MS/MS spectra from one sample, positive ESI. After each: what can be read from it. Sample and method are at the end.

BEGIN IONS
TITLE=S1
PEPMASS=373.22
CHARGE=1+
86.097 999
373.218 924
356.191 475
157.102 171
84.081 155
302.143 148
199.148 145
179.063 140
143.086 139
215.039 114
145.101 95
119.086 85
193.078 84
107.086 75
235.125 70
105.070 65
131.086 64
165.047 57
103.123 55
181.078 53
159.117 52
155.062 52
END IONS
By mass alone: 159.117 C12H15+, 143.086 C11H11+, 131.086 C10H11+, 119.086 C9H11+, 107.086 C8H11+, 105.070 C8H9+, 103.123 C5H15N2+, 86.097 C5H12N+, 84.081 C5H10N+. Retention 7.8 min.

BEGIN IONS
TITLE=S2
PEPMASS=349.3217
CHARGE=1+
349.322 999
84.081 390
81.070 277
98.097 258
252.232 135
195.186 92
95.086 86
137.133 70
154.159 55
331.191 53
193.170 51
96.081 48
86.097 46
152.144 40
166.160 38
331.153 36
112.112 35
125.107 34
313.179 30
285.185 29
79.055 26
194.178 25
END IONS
By mass alone: 166.160 C11H20N+, 154.159 C10H20N+, 152.144 C10H18N+, 137.133 C10H17+, 125.107 C7H13N2+, 112.112 C7H14N+, 98.097 C6H12N+, 96.081 C6H10N+, 95.086 C7H11+, 86.097 C5H12N+, 84.081 C5H10N+, 81.070 C6H9+, 79.055 C6H7+. Retention 7.5 min.

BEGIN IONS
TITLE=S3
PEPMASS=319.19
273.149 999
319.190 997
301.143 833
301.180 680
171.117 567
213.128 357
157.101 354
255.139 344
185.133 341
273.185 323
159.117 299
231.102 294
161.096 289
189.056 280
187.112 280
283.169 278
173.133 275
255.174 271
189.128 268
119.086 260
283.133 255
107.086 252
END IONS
By mass alone: 173.133 C13H17+, 171.117 C13H15+, 159.117 C12H15+, 119.086 C9H11+, 107.086 C8H11+. Retention 7.8 min.

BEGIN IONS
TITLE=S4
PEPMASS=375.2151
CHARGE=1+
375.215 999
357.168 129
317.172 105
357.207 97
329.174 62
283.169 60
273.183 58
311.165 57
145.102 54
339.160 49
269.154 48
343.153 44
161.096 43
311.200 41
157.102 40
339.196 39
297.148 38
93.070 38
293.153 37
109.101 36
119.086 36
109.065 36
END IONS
By mass alone: 119.086 C9H11+, 109.101 C8H13+, 109.065 C7H9O+, 93.070 C7H9+. Retention 7.6 min.

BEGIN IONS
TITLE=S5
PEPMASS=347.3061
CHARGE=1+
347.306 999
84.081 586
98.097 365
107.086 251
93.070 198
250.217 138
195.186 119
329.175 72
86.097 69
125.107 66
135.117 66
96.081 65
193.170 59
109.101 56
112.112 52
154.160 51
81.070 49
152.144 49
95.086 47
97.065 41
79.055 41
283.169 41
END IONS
By mass alone: 154.160 C10H20N+, 152.144 C10H18N+, 135.117 C10H15+, 125.107 C7H13N2+, 112.112 C7H14N+, 109.101 C8H13+, 107.086 C8H11+, 98.097 C6H12N+, 97.065 C6H9O+, 96.081 C6H10N+, 95.086 C7H11+, 93.070 C7H9+, 86.097 C5H12N+, 84.081 C5H10N+, 81.070 C6H9+, 79.055 C6H7+. Retention 7.6 min.

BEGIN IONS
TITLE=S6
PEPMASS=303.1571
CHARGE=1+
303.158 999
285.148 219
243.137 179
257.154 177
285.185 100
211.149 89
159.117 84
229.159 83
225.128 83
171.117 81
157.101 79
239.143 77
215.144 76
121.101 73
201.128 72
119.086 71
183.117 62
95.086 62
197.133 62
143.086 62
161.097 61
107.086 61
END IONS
By mass alone: 159.117 C12H15+, 121.101 C9H13+, 119.086 C9H11+, 107.086 C8H11+, 95.086 C7H11+. Retention 7.7 min.

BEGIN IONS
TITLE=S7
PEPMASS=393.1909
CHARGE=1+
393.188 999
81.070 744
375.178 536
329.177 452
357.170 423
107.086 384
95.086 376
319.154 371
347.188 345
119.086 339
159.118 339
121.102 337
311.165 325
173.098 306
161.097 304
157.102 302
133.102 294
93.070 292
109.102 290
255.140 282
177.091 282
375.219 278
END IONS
By mass alone: 109.102 C8H13+, 107.086 C8H11+, 95.086 C7H11+, 93.070 C7H9+, 81.070 C6H9+. Retention 7.5 min.

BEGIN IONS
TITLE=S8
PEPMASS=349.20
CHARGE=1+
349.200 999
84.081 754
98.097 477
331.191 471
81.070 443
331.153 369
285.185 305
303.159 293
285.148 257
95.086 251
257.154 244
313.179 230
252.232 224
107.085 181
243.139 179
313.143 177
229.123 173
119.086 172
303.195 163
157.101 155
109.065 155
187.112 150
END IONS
By mass alone: 119.086 C9H11+, 109.065 C7H9O+, 107.085 C8H11+, 98.097 C6H12N+, 95.086 C7H11+, 84.081 C5H10N+, 81.070 C6H9+. Retention 7.6 min.

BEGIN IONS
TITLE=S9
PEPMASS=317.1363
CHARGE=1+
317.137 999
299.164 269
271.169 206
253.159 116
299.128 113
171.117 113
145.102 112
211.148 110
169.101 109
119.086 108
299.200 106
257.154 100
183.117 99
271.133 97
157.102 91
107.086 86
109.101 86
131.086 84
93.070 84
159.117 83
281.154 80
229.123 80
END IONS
By mass alone: 171.117 C13H15+, 159.117 C12H15+, 131.086 C10H11+, 119.086 C9H11+, 109.101 C8H13+, 107.086 C8H11+, 93.070 C7H9+. Retention 7.5 min.

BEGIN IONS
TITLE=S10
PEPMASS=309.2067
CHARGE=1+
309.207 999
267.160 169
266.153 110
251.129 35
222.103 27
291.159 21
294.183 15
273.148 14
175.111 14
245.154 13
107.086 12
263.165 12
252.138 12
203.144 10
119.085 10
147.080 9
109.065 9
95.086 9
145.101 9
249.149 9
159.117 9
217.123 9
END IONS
By mass alone: 159.117 C12H15+, 119.085 C9H11+, 109.065 C7H9O+, 107.086 C8H11+, 95.086 C7H11+. Retention 7.6 min.

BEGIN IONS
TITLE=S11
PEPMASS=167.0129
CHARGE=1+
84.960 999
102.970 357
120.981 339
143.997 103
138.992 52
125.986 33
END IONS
Likely inorganic or metal-containing ion. Confidence 0.80. Retention 7.6 min.

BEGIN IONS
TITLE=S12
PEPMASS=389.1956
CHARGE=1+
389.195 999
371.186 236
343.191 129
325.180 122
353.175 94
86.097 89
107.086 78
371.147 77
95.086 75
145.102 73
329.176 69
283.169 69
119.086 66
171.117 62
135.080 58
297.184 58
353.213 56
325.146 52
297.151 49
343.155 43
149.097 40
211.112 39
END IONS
By mass alone: 171.117 C13H15+, 149.097 C10H13O+, 135.080 C9H11O+, 119.086 C9H11+, 107.086 C8H11+, 95.086 C7H11+, 86.097 C5H12N+. Retention 7.5 min.

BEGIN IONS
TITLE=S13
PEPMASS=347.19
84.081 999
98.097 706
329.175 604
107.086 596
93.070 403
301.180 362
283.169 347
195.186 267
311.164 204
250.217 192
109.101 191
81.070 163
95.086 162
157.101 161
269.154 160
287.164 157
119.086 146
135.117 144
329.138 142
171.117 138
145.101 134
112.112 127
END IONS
By mass alone: 171.117 C13H15+, 135.117 C10H15+, 119.086 C9H11+, 112.112 C7H14N+, 109.101 C8H13+, 107.086 C8H11+, 98.097 C6H12N+, 95.086 C7H11+, 93.070 C7H9+, 84.081 C5H10N+, 81.070 C6H9+. Retention 7.7 min.

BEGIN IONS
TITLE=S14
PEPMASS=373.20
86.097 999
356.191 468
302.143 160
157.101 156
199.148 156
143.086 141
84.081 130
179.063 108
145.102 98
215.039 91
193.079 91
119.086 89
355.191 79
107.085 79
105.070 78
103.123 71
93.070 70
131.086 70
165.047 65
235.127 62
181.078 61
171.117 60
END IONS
By mass alone: 171.117 C13H15+, 143.086 C11H11+, 131.086 C10H11+, 119.086 C9H11+, 107.085 C8H11+, 105.070 C8H9+, 103.123 C5H15N2+, 93.070 C7H9+, 86.097 C5H12N+, 84.081 C5H10N+. Retention 7.9 min.

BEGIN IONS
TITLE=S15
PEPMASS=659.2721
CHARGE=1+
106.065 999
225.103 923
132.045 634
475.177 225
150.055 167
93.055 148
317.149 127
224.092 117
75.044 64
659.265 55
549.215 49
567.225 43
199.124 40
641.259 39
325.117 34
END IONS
By mass alone: 106.065 C7H8N+, 93.055 C3H9O3+, 75.044 C3H7O2+. Retention 7.7 min.

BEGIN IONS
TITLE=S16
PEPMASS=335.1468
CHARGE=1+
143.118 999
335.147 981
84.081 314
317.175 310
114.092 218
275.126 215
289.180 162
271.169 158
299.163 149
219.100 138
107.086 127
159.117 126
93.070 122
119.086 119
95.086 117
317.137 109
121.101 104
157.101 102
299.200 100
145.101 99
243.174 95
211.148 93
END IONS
By mass alone: 159.117 C12H15+, 143.118 C7H15N2O+, 121.101 C9H13+, 119.086 C9H11+, 114.092 C6H12NO+, 107.086 C8H11+, 95.086 C7H11+, 93.070 C7H9+, 84.081 C5H10N+. Retention 7.6 min.

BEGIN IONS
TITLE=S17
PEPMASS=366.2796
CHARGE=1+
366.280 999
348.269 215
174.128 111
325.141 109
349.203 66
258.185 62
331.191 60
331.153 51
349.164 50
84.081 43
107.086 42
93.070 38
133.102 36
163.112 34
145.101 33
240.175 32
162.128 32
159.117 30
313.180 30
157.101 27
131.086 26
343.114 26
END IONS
By mass alone: 174.128 C12H16N+, 163.112 C11H15O+, 162.128 C11H16N+, 159.117 C12H15+, 133.102 C10H13+, 131.086 C10H11+, 107.086 C8H11+, 93.070 C7H9+, 84.081 C5H10N+. Retention 7.9 min.

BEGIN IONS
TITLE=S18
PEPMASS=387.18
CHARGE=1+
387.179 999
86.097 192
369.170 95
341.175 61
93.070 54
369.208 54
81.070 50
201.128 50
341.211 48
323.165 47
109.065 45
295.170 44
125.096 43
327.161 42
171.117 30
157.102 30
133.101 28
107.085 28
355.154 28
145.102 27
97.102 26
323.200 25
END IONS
By mass alone: 171.117 C13H15+, 133.101 C10H13+, 125.096 C8H13O+, 109.065 C7H9O+, 107.085 C8H11+, 97.102 C7H13+, 93.070 C7H9+, 86.097 C5H12N+, 81.070 C6H9+. Retention 7.5 min.

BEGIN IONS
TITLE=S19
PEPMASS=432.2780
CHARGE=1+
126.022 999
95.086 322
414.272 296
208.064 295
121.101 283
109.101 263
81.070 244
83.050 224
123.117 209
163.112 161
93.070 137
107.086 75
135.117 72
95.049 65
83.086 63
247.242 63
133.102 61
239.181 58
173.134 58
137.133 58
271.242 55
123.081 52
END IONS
By mass alone: 163.112 C11H15O+, 137.133 C10H17+, 135.117 C10H15+, 123.117 C9H15+, 121.101 C9H13+, 109.101 C8H13+, 107.086 C8H11+, 95.086 C7H11+, 95.049 C6H7O+, 93.070 C7H9+, 83.086 C6H11+, 83.050 C5H7O+, 81.070 C6H9+. Retention 7.8 min.

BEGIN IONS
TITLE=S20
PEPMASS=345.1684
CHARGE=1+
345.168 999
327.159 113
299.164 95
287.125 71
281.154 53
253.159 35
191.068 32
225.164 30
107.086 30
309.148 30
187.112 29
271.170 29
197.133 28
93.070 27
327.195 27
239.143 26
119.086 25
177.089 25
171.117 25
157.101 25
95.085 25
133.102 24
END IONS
By mass alone: 171.117 C13H15+, 133.102 C10H13+, 119.086 C9H11+, 107.086 C8H11+, 95.085 C7H11+, 93.070 C7H9+. Retention 7.6 min.

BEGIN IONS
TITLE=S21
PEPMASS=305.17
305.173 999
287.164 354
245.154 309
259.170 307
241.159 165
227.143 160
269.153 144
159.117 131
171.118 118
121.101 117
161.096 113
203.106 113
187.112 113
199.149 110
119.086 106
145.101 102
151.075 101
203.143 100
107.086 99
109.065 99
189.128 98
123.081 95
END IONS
Likely calcium adduct ion: CaC13H31NO2S+. Confidence 0.53. Retention 7.9 min.

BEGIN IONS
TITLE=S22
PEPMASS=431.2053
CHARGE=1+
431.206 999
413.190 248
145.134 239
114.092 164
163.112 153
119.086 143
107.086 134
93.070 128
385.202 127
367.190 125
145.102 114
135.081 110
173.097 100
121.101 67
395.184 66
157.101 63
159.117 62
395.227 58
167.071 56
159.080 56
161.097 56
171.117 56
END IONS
By mass alone: 171.117 C13H15+, 167.071 C9H11O3+, 163.112 C11H15O+, 159.117 C12H15+, 145.134 C7H17N2O+, 135.081 C9H11O+, 121.101 C9H13+, 119.086 C9H11+, 114.092 C6H12NO+, 107.086 C8H11+, 93.070 C7H9+. Retention 7.6 min.

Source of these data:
Source given for the study: environmental samples
MS platform: Q Exactive
Material: seawater dissolved organic matter
Extract: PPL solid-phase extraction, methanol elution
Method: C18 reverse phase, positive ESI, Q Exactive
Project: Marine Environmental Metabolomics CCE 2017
